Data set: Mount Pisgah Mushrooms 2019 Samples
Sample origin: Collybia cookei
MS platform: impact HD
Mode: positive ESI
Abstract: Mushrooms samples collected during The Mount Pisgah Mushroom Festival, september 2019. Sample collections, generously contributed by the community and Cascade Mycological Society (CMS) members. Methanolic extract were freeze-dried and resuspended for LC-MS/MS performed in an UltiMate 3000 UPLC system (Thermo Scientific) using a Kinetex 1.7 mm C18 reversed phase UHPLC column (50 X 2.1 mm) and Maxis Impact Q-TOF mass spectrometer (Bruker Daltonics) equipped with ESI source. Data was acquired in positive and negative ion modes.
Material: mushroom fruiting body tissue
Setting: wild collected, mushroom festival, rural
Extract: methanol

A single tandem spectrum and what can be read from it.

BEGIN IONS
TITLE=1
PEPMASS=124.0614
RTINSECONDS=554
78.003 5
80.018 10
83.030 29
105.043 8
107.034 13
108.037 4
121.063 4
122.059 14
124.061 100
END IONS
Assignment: Ion formula probably C3H10NO4+. A better scan would help confirm this.
